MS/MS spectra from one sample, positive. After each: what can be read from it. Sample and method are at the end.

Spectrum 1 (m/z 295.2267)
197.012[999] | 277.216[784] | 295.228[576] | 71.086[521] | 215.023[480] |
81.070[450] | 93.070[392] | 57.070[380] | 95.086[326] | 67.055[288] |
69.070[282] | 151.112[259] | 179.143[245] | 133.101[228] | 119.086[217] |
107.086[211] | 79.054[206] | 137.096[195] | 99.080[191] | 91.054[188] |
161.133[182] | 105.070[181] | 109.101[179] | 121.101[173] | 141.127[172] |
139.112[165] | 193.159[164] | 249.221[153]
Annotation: Ion formula C18H31O3+; adduct and structure open. Retention 327 s.
Annotated peaks: 57.070 = C4H9+ | 67.055 = C5H7+ | 69.070 = C5H9+ | 71.086 = C5H11+ | 79.054 = C6H7+ | 81.070 = C6H9+ | 91.054 = C7H7+ | 93.070 = C7H9+ | 95.086 = C7H11+ | 99.080 = C6H11O+ | 105.070 = C8H9+ | 107.086 = C8H11+ | 109.101 = C8H13+ | 119.086 = C9H11+ | 121.101 = C9H13+ | 133.101 = C10H13+ | 137.096 = C9H13O+ | 139.112 = C9H15O+ | 141.127 = C9H17O+ | 151.112 = C10H15O+ | 161.133 = C12H17+ | 179.143 = C12H19O+ | 193.159 = C13H21O+ | 249.221 = C17H29O+ | 277.216 = C18H29O2+ | 295.228 = C18H31O3+ (precursor)

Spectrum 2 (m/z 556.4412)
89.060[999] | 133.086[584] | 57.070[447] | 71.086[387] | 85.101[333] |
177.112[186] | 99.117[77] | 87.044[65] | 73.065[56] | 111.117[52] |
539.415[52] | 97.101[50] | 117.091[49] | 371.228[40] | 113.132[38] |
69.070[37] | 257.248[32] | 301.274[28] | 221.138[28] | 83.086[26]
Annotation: Likely Octaethylene glycol monododecyl ether, CCCCCCCCCCCCOCCOCCOCCOCCOCCOCCOCCOCCO or a close isomer (C28H58O9, [M+NH4]+). Retention 334 s.
Annotated peaks: 57.070 = C4H9+ | 71.086 = C5H11+ | 73.065 = C4H9O+ | 85.101 = C6H13+ | 87.044 = C4H7O2+ | 89.060 = C4H9O2+ | 97.101 = C7H13+ | 99.117 = C7H15+ | 111.117 = C8H15+ | 117.091 = C6H13O2+ | 133.086 = C6H13O3+ | 177.112 = C8H17O4+ | 371.228 = C16H35O9+ | 539.415 = C28H59O9+
Chance of each structure for C28H58O9 [M+NH4]+: Octaethylene glycol monododecyl ether, CCCCCCCCCCCCOCCOCCOCCOCCOCCOCCOCCOCCO: 74% | none of these: 26%

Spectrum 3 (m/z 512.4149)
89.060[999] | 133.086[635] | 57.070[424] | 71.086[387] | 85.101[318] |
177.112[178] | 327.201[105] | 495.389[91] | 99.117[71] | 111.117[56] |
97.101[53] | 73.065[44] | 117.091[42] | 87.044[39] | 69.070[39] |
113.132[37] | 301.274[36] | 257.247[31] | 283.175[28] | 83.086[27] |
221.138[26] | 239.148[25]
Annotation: [M+NH4]+ of C26H54O8; a weak lead is Dodecylheptaglycol, CCCCCCCCCCCCOCCOCCOCCOCCOCCOCCOCCO or something close to it. Likely class: Organooxygen compounds. Retention 335 s.
Annotated peaks: 57.070 = C4H9+ | 71.086 = C5H11+ | 73.065 = C4H9O+ | 85.101 = C6H13+ | 89.060 = C4H9O2+ | 97.101 = C7H13+ | 99.117 = C7H15+ | 111.117 = C8H15+ | 117.091 = C6H13O2+ | 133.086 = C6H13O3+ | 177.112 = C8H17O4+ | 327.201 = C14H31O8+ | 495.389 = C26H55O8+
Chance of each structure for C26H54O8 [M+NH4]+: Dodecylheptaglycol, CCCCCCCCCCCCOCCOCCOCCOCCOCCOCCOCCO: 54% | none of these: 46%

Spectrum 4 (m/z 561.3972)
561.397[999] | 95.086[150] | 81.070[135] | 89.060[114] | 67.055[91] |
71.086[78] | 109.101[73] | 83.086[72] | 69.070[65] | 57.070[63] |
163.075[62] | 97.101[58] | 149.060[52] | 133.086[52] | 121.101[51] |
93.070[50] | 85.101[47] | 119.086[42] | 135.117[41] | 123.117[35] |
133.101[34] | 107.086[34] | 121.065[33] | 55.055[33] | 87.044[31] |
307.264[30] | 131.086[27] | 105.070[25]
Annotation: [M+Na]+ of C28H58O9; a weak lead is Octaethylene glycol monododecyl ether, CCCCCCCCCCCCOCCOCCOCCOCCOCCOCCOCCOCCO or something close to it. Likely class: Organooxygen compounds. Another ion of the same compound would help confirm this. Retention 335 s.
Annotated peaks: 55.055 = C4H7+ | 57.070 = C4H9+ | 67.055 = C5H7+ | 69.070 = C5H9+ | 71.086 = C5H11+ | 81.070 = C6H9+ | 83.086 = C6H11+ | 85.101 = C6H13+ | 87.044 = C4H7O2+ | 89.060 = C4H9O2+ | 93.070 = C7H9+ | 95.086 = C7H11+ | 97.101 = C7H13+ | 105.070 = C8H9+ | 107.086 = C8H11+ | 109.101 = C8H13+ | 119.086 = C9H11+ | 121.065 = C8H9O+ | 121.101 = C9H13+ | 123.117 = C9H15+ | 131.086 = C10H11+ | 133.086 = C6H13O3+ | 133.101 = C10H13+ | 135.117 = C10H15+ | 149.060 = C9H9O2+ | 163.075 = C10H11O2+ | 307.264 = C20H35O2+ | 561.397 = C28H58NaO9+ (precursor)

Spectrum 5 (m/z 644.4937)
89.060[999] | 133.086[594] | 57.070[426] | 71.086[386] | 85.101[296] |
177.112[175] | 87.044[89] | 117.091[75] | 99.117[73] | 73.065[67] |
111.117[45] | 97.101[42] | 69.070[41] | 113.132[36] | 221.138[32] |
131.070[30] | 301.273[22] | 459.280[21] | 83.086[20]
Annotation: [M+NH4]+ of C32H66O11; a weak lead is CCCCCCCCCCCCOCCOCCOCCOCCOCCOCCOCCOCCOCCOCCO or something close to it. Likely class: Organooxygen compounds. Retention 335 s.
Annotated peaks: 57.070 = C4H9+ | 69.070 = C5H9+ | 71.086 = C5H11+ | 73.065 = C4H9O+ | 85.101 = C6H13+ | 87.044 = C4H7O2+ | 89.060 = C4H9O2+ | 97.101 = C7H13+ | 99.117 = C7H15+ | 111.117 = C8H15+ | 117.091 = C6H13O2+ | 133.086 = C6H13O3+ | 177.112 = C8H17O4+
Chance of each structure for C32H66O11 [M+NH4]+: CCCCCCCCCCCCOCCOCCOCCOCCOCCOCCOCCOCCOCCOCCO: 54% | none of these: 46%

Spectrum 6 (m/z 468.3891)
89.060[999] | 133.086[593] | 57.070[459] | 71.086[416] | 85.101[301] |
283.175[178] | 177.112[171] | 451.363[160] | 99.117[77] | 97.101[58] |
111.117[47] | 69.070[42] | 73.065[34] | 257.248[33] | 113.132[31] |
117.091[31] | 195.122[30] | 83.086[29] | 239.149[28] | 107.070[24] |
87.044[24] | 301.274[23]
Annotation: [M+NH4]+ of C24H50O7; a weak lead is Hexaethylene glycol monododecyl ether, CCCCCCCCCCCCOCCOCCOCCOCCOCCOCCO or something close to it. Likely class: Organooxygen compounds. Retention 336 s.
Annotated peaks: 57.070 = C4H9+ | 69.070 = C5H9+ | 71.086 = C5H11+ | 85.101 = C6H13+ | 97.101 = C7H13+ | 99.117 = C7H15+ | 111.117 = C8H15+ | 283.175 = C12H27O7+ | 451.363 = C24H51O7+
Chance of each structure for C24H50O7 [M+NH4]+: Hexaethylene glycol monododecyl ether, CCCCCCCCCCCCOCCOCCOCCOCCOCCOCCO: 57% | none of these: 43%

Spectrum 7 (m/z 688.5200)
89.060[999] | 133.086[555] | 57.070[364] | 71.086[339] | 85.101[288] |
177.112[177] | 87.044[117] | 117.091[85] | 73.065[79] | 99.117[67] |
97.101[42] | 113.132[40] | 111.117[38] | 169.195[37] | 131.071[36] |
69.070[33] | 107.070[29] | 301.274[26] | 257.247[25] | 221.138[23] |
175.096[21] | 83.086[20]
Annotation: [M+NH4]+ of C34H70O12; a weak lead is CCCCCCCCCCCCOCCOCCOCCOCCOCCOCCOCCOCCOCCOCCOCCO or something close to it. Retention 337 s.
Annotated peaks: 57.070 = C4H9+ | 71.086 = C5H11+ | 73.065 = C4H9O+ | 85.101 = C6H13+ | 87.044 = C4H7O2+ | 89.060 = C4H9O2+ | 97.101 = C7H13+ | 99.117 = C7H15+ | 113.132 = C8H17+ | 117.091 = C6H13O2+ | 133.086 = C6H13O3+ | 177.112 = C8H17O4+
Chance of each structure for C34H70O12 [M+NH4]+: CCCCCCCCCCCCOCCOCCOCCOCCOCCOCCOCCOCCOCCOCCOCCO: 57% | none of these: 43%

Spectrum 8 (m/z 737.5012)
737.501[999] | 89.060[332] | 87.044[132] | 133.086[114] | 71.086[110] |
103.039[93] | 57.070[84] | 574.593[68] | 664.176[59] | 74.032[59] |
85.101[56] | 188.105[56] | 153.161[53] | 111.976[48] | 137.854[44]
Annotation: Likely formula C36H74O13 ([M+Na]+, ion C36H74NaO13+). Likely class: Organooxygen compounds. Another ion of the same compound would help confirm this. Retention 338 s.
Annotated peaks: 57.070 = C4H9+ | 71.086 = C5H11+ | 85.101 = C6H13+ | 87.044 = C4H7O2+ | 89.060 = C4H9O2+ | 103.039 = C4H7O3+ | 133.086 = C6H13O3+ | 737.501 = C36H74NaO13+ (precursor)

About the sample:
Organism or sample type: Homo sapiens
Acquired on: Q Exactive
Study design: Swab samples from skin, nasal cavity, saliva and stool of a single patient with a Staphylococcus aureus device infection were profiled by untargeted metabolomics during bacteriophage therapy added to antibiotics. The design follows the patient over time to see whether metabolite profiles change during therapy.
Sample: method: C18 reverse phase, positive ESI, Q Exactive; time: day 12; extract: ethanol-water (1:1); material: skin swab; clinical group: Staphylococcus aureus device infection; treatment: bacteriophage therapy with antibiotics
Dataset: Bacteriophage
Accession: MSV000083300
